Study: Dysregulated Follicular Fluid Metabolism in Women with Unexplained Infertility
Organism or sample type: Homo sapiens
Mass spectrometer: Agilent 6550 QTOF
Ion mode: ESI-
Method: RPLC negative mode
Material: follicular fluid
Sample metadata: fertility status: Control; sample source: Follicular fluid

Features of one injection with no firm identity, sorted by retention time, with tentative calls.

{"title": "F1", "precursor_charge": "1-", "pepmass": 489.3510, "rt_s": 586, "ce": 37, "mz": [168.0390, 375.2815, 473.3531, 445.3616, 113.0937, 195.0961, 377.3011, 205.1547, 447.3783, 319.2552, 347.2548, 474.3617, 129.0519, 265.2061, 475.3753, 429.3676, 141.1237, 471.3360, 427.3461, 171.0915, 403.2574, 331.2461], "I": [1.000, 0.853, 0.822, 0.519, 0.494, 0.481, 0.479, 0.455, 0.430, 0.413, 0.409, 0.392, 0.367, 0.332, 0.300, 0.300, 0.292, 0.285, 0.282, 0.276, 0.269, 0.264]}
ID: Best ion formula, uncertain: C28H50NaO5-. Another ion of the same compound would help confirm this. Some main peaks are unassigned, so the spectrum may be mixed.

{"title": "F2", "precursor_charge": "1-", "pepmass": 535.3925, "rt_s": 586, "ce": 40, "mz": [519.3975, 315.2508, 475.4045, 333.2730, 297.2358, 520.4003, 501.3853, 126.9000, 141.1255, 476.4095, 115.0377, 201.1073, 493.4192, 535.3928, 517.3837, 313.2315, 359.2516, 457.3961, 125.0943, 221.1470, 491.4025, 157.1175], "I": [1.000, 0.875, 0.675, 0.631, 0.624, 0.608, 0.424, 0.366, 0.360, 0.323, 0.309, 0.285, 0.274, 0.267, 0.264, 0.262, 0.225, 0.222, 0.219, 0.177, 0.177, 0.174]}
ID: Precursor loses H2O to 517.3837, CO2 to 491.4025.

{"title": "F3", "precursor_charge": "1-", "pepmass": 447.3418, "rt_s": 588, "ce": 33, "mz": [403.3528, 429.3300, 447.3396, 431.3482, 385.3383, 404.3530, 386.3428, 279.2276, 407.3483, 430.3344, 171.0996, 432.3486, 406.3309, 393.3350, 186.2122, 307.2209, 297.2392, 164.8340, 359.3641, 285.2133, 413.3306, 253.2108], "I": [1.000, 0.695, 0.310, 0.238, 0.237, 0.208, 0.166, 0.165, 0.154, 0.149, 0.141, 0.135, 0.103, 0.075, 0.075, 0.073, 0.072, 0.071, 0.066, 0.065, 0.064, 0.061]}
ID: Best ion formula, uncertain: C28H47O4-. This scan alone may not settle the call.

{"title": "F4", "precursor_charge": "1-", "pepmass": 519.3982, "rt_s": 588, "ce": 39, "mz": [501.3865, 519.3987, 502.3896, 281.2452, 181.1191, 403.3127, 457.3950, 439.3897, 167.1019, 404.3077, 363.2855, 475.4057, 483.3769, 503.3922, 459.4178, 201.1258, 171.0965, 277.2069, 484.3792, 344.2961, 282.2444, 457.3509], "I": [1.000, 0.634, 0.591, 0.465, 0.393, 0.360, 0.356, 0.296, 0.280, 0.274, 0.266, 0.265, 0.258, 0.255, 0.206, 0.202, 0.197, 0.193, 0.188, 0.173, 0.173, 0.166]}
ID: Precursor loses H2O to 501.3865, 2 H2O to 483.3769.

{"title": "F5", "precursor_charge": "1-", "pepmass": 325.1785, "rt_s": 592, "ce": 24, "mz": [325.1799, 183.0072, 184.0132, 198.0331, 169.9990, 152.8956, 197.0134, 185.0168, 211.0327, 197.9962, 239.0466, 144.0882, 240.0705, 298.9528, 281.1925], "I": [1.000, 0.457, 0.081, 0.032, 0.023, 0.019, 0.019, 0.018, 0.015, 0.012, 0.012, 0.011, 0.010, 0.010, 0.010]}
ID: Likely iron adduct ion: FeC12H33N2O4-.

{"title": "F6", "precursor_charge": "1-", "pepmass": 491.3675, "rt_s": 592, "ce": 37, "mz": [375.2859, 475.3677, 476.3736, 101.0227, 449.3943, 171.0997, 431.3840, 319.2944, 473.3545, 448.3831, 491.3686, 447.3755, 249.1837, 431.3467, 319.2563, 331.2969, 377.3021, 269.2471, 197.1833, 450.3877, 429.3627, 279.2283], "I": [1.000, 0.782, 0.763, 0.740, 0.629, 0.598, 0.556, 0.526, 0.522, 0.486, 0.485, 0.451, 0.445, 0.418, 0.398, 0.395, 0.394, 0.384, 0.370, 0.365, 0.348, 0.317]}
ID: Best ion formula, uncertain: C30H51O5-. This scan alone may not settle the call. Some main peaks are unassigned, so the spectrum may be mixed.

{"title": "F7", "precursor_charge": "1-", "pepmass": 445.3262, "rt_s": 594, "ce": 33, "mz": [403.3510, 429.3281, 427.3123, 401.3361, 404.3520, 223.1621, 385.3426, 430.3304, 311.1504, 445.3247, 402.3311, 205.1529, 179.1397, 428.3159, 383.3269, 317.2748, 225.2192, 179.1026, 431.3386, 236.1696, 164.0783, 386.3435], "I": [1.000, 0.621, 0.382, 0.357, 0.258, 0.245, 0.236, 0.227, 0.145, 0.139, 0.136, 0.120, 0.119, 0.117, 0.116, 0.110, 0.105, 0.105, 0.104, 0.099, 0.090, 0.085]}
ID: Best ion formula, uncertain: C28H45O4-. This scan alone may not settle the call. Some main peaks are unassigned, so the spectrum may be mixed.

{"title": "F8", "precursor_charge": "1-", "pepmass": 537.4091, "rt_s": 597, "ce": 41, "mz": [315.2497, 316.2521, 255.2272, 297.2373, 475.4082, 537.4070, 333.2758, 519.3966, 179.1766, 223.1671, 141.1251, 313.2325, 501.3867, 476.4116, 115.0370, 493.4180, 298.2419, 520.4017, 241.1733, 522.4141, 157.1200, 521.4070], "I": [1.000, 0.228, 0.202, 0.179, 0.119, 0.111, 0.100, 0.100, 0.099, 0.093, 0.083, 0.080, 0.061, 0.055, 0.053, 0.046, 0.041, 0.037, 0.033, 0.033, 0.031, 0.031], "annotation": ["C18H35O4-", "", "", "", "", "C32H57O6- (precursor)", "C22H37O2-", "", "", "", "", "", "", "", "", "", "", "", "", "", "", ""]}
ID: Best ion formula, uncertain: C32H57O6-. This scan alone may not settle the call.

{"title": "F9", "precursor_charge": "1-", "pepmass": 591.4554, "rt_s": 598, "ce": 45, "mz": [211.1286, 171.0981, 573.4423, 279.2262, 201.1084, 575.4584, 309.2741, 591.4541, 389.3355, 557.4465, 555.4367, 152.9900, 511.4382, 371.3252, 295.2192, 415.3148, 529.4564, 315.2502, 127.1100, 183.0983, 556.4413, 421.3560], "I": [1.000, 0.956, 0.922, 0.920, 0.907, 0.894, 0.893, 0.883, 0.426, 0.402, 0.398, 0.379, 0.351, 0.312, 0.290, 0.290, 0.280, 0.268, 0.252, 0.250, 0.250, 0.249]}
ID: Best ion formula, uncertain: C36H63O6-. This scan alone may not settle the call. Some main peaks are unassigned, so the spectrum may be mixed.

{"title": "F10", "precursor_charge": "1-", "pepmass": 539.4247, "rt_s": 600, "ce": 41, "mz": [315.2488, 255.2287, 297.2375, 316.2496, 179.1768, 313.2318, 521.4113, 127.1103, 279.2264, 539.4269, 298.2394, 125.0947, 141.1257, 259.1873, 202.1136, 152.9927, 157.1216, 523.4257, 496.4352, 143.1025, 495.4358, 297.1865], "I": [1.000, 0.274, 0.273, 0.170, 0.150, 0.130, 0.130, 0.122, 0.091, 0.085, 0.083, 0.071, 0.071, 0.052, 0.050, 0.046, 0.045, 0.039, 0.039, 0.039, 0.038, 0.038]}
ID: Unassigned.

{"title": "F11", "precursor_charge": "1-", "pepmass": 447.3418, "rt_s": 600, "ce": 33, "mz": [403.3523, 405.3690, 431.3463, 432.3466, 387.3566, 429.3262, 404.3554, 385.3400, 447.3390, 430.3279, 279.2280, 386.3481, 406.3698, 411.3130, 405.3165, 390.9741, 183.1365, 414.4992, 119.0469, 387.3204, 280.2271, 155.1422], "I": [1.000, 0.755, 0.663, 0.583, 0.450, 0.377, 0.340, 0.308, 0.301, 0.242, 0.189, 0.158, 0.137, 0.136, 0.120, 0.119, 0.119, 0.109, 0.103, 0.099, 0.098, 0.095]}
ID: Best ion formula, uncertain: C28H47O4-. This scan alone may not settle the call. Some main peaks are unassigned, so the spectrum may be mixed.

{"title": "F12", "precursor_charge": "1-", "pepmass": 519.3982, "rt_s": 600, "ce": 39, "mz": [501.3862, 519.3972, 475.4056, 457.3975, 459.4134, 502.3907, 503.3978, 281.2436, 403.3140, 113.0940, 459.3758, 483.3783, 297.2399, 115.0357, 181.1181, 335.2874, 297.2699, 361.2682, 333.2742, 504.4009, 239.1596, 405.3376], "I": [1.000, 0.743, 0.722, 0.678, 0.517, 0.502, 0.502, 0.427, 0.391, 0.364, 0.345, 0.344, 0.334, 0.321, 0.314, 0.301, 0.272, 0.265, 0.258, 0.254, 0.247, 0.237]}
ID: Precursor loses H2O to 501.3862, 2 H2O to 483.3783, C2H4O2 to 459.3758. Tentative formulas, best first: C27H55N2O7- 0.56. If right, neutral C27H56N2O7, [M-H]-. Assuming C27H55N2O7-: fragment formulas: 501.3862 C27H53N2O6-, 483.3783 C27H51N2O5-, 475.4056 C26H55N2O5-, 459.3758 C25H51N2O5-, 457.3975 C26H53N2O4-, 403.3140 C21H43N2O5-, 361.2682 C18H37N2O5-, 335.2874 C17H39N2O4-, 333.2742 C17H37N2O4-, 297.2399 C18H33O3-, 239.1596 C9H23N2O5-, 181.1181 C6H17N2O4-.

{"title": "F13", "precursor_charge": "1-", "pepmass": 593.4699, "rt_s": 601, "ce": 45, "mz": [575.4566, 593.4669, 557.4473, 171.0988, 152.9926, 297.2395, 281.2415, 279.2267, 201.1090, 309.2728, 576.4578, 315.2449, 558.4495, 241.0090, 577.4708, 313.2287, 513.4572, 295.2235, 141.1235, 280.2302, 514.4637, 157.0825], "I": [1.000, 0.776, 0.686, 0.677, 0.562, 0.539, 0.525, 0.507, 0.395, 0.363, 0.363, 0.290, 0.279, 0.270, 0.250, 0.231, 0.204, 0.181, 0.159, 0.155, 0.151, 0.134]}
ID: Precursor loses H2O to 575.4566, 2 H2O to 557.4473.

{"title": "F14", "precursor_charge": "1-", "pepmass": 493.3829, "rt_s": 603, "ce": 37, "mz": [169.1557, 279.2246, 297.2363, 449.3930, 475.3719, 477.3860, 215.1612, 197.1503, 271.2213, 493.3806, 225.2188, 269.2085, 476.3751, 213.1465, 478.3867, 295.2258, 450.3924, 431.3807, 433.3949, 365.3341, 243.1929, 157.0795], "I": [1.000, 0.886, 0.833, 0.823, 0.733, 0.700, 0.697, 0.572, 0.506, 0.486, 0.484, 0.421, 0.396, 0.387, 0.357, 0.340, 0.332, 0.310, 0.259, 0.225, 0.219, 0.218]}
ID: Best ion formula, uncertain: C30H53O5-. This scan alone may not settle the call. Some main peaks are unassigned, so the spectrum may be mixed.

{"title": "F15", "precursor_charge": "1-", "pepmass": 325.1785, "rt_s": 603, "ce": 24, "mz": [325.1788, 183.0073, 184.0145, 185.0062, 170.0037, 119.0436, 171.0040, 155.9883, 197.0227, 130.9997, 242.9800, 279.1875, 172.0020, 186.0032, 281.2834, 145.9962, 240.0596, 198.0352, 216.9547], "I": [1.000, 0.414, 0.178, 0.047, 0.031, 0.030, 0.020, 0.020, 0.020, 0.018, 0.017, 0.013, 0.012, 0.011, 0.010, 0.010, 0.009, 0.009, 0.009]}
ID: Likely iron adduct ion: FeC12H33N2O4-.

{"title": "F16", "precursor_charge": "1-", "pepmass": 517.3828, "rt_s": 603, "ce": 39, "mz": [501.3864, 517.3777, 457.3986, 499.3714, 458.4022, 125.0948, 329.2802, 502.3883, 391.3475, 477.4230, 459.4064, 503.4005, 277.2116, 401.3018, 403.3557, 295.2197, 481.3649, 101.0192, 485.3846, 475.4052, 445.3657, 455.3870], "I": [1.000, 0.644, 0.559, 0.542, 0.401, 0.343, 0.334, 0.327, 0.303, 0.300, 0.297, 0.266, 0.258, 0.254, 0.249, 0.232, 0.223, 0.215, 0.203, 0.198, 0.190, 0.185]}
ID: Precursor loses H2O to 499.3714.

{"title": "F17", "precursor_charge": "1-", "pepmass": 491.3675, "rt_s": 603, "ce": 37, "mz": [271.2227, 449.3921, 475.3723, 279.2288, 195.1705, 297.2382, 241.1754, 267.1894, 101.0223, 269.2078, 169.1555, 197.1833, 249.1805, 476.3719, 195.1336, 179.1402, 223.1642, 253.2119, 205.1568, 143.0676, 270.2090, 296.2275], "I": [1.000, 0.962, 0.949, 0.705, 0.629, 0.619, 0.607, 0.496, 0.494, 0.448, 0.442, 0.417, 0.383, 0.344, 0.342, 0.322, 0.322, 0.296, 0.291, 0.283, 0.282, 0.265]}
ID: Best ion formula, uncertain: C30H51O5-. This scan alone may not settle the call. Some main peaks are unassigned, so the spectrum may be mixed.

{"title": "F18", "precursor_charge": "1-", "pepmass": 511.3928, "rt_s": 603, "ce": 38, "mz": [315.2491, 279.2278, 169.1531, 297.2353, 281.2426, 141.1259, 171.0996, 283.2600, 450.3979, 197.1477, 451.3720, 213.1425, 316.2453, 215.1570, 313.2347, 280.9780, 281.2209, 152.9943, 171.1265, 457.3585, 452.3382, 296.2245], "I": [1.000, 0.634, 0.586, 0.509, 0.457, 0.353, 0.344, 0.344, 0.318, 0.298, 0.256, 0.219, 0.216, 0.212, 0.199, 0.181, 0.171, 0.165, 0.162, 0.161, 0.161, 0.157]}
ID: Precursor loses C2H4O2 to 451.3720.

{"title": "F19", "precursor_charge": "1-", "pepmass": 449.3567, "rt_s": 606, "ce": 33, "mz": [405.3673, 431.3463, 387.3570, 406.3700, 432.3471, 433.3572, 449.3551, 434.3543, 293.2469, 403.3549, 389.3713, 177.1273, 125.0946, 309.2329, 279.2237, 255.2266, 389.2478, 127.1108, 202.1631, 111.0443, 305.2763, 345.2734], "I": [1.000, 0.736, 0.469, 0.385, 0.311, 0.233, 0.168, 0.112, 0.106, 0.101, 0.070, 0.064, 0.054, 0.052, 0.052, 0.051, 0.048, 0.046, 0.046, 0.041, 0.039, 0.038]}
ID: Precursor loses H2O to 431.3463, CO2 to 405.3673. Tentative formulas, best first: C23H49N2O6- 0.56. If right, neutral C23H50N2O6, [M-H]-. Assuming C23H49N2O6-: main product ions: 431.3463 C23H47N2O5-, 405.3673 C22H49N2O4-, 387.3570 C22H47N2O3-, 177.1273 C12H17O-, 127.1108 C8H15O-, 111.0443 C6H7O2-.

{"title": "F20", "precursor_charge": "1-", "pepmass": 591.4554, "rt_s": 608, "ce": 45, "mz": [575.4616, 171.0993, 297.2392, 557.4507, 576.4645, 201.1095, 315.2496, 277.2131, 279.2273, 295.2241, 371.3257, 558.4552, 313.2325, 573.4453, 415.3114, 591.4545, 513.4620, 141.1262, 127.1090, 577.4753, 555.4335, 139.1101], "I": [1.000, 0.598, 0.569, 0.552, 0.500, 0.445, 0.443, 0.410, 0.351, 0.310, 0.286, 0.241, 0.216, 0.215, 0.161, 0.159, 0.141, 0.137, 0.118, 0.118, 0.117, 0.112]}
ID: Best ion formula, uncertain: C36H63O6-. This scan alone may not settle the call. Some main peaks are unassigned, so the spectrum may be mixed.

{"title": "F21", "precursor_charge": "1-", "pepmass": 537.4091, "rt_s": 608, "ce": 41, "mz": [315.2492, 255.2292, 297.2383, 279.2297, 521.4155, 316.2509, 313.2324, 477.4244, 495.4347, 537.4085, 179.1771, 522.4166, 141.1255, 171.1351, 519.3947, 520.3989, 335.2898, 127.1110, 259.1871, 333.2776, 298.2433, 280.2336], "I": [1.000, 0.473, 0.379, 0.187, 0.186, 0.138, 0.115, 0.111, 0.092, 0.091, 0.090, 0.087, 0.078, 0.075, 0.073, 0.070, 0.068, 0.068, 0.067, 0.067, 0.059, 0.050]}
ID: Best ion formula, uncertain: C32H57O6-. This scan alone may not settle the call. Some main peaks are unassigned, so the spectrum may be mixed.

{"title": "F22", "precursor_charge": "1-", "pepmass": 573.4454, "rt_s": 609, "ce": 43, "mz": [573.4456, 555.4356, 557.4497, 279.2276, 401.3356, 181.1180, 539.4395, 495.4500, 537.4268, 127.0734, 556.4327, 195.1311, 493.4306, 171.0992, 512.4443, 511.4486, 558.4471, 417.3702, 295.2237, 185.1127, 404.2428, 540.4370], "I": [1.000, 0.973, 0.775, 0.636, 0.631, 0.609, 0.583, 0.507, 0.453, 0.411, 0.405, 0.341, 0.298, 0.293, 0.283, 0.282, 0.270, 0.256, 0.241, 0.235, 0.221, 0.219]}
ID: Precursor loses H2O to 555.4356.
